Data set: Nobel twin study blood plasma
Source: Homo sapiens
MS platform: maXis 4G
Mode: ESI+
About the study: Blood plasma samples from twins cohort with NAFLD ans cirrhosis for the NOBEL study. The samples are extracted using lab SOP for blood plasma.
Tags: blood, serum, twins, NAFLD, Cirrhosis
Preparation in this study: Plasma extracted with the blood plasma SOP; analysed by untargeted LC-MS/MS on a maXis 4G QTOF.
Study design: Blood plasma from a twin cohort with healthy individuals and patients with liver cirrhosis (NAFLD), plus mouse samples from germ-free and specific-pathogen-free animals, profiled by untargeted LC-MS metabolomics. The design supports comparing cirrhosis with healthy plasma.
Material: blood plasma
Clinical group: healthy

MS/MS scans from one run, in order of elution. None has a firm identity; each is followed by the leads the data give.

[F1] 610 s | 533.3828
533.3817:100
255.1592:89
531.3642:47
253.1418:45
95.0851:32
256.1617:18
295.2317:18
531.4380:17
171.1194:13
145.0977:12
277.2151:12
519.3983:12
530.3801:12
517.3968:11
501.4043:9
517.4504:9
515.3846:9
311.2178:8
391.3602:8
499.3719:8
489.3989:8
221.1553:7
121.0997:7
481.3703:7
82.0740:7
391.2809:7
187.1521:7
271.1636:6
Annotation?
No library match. Formula: undetermined. By mass alone: 145.0977 C6H13N2O2+, 95.0851 C7H11+.

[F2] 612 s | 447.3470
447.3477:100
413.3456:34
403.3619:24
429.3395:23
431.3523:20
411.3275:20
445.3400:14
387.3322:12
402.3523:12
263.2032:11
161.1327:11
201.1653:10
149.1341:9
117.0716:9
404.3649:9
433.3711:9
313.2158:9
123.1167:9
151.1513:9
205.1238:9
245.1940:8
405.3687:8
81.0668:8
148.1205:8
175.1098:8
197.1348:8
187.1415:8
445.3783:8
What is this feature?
Best ion formula, uncertain: C28H47O4+.

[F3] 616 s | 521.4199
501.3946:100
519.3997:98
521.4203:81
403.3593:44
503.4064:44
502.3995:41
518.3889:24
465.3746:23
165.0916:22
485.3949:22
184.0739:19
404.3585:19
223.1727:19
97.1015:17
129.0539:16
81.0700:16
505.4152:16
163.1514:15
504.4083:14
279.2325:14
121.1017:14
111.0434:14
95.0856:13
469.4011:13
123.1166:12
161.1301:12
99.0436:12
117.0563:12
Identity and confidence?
Best ion formula, uncertain: C32H57O5+. A better scan would help confirm this.

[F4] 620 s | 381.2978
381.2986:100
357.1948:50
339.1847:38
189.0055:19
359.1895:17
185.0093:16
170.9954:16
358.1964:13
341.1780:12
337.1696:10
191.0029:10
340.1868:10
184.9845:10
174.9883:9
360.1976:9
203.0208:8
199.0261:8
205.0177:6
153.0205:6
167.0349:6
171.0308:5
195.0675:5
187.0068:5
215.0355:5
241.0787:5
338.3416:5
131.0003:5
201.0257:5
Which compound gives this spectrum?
The ion is C21H42NaO4+. Another ion of the same compound would help confirm this. Some main peaks are unassigned, so the spectrum may be mixed.

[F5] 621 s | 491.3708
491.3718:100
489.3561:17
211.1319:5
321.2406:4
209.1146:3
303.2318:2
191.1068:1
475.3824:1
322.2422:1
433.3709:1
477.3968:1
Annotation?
Ion C28H52NaO5+, likely [M+Na]+ of C28H52O5; structure open.

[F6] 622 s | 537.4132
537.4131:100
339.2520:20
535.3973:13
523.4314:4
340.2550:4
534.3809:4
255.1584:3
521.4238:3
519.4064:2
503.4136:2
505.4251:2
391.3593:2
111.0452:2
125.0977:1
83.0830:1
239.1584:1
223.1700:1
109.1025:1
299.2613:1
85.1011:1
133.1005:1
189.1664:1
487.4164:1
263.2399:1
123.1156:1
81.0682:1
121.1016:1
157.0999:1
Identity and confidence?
Best ion formula, uncertain: C30H58NaO6+.

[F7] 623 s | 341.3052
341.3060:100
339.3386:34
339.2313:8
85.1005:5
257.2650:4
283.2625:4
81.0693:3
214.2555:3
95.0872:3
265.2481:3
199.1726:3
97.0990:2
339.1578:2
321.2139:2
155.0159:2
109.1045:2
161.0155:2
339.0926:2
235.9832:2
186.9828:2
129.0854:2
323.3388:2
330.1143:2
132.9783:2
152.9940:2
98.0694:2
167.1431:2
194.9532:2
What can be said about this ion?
Best ion formula, uncertain: C21H41O3+.

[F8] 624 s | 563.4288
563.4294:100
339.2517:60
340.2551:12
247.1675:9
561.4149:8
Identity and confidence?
Best ion formula, uncertain: C32H60NaO6+. Estimated probability 0.59.
Fragment ions: 563.4294 precursor; 339.2517 C18H36NaO4+; 247.1675 C14H24NaO2+

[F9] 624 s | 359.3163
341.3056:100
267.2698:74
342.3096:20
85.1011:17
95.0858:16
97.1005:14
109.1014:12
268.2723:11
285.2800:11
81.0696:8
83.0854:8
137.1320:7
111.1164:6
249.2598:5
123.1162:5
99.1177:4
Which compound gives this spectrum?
Likely the lipid MG 18:0 (C21H42O4, [M+H]+). Estimated probability 0.77.
Fragment ions: 341.3056 C21H41O3+ (H2O lost); 285.2800 C18H37O2+ (C3H6O2 lost); 137.1320 C10H17+; 123.1162 C9H15+; 111.1164 C8H15+; 109.1014 C8H13+; 99.1177 C7H15+; 97.1005 C7H13+; 95.0858 C7H11+; 85.1011 C6H13+; 83.0854 C6H11+; 81.0696 C6H9+

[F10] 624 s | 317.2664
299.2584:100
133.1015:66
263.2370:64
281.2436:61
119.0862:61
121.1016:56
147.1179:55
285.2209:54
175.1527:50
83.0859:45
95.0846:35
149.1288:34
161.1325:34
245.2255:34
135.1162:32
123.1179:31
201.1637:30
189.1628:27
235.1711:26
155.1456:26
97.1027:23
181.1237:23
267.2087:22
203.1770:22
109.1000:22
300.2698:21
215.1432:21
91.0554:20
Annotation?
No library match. Formula: undetermined. By mass alone: 83.0859 C6H11+.

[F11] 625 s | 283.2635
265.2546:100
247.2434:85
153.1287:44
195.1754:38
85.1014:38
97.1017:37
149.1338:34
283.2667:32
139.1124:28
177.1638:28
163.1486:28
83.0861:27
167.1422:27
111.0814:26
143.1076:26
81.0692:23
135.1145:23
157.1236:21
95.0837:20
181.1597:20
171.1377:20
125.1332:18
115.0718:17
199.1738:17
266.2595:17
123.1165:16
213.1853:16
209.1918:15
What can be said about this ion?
The ion is C18H35O2+. A better scan would help confirm this.

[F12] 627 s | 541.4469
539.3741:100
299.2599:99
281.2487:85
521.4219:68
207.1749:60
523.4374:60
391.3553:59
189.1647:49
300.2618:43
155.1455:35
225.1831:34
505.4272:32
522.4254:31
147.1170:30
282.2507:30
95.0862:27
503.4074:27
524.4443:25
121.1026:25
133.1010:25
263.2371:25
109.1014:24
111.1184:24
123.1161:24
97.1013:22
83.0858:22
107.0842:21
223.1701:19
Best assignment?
Ion C32H61O6+, likely [M+H]+ of C32H60O6; structure open.

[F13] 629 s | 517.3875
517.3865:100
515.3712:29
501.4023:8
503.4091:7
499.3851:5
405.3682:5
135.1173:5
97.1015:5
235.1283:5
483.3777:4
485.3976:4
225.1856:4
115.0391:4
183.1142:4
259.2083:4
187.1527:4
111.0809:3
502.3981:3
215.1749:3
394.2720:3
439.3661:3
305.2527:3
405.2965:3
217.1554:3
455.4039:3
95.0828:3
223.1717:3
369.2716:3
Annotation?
Best ion formula, uncertain: C32H53O5+. A better scan would help confirm this.

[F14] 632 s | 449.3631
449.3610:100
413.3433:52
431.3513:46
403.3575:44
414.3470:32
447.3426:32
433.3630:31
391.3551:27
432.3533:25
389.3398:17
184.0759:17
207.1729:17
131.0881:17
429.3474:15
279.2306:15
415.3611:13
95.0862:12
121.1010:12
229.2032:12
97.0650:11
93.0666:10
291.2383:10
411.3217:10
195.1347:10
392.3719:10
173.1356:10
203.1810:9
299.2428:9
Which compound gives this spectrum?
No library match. Candidate ion formulas, none certain: C28H49O4+ (33% of fragment height). Under C28H49O4+: fragments: 431.3513 C28H47O3+, 413.3433 C28H45O2+, 403.3575 C27H47O2+, 121.1010 C9H13+, 97.0650 C6H9O+, 95.0862 C7H11+. Precursor loses H2O to 431.3513, CH2O2 to 403.3575.

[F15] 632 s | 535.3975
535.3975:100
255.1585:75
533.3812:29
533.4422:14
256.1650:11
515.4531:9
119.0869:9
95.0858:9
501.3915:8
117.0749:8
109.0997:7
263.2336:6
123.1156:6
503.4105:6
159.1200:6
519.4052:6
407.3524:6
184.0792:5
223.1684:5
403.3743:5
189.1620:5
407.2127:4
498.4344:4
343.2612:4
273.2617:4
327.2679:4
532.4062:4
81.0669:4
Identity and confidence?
Best ion formula, uncertain: C30H56NaO6+. Estimated probability 0.57.
Fragment ions: 535.3975 precursor; 407.3524 C26H47O3+ (C4H9NaO3 lost); 343.2612 C21H36NaO2+ (C9H20O4 lost); 255.1585 C14H23O4+; 95.0858 C7H11+

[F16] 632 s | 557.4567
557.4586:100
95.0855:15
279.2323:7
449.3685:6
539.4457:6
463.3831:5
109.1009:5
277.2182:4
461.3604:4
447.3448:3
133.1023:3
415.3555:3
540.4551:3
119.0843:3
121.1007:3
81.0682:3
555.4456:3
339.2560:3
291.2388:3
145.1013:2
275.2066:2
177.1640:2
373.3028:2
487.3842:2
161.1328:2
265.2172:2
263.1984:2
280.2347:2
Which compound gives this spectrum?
Best ion formula, uncertain: C36H61O4+.

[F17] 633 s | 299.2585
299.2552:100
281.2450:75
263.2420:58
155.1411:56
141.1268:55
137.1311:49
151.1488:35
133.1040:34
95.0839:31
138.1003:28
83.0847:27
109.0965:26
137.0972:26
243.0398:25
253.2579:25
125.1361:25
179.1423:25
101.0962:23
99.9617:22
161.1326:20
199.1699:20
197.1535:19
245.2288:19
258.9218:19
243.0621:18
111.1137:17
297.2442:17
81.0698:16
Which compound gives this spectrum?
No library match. Formula: undetermined. By mass alone: 151.1488 C11H19+, 101.0962 C6H13O+, 81.0698 C6H9+.

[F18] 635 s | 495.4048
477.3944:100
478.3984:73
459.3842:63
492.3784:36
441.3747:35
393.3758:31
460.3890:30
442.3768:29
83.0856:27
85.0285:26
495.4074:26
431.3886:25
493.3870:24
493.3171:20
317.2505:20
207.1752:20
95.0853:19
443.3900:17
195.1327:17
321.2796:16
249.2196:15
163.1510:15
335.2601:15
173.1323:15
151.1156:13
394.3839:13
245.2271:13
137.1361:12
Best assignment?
The ion is C30H55O5+.

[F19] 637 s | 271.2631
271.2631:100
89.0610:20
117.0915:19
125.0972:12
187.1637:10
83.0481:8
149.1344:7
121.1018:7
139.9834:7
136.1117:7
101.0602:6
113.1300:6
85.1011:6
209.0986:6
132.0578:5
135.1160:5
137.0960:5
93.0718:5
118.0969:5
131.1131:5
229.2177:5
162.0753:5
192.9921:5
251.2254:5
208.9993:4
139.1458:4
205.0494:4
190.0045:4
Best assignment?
Best ion formula, uncertain: C17H35O2+. A better scan would help confirm this.
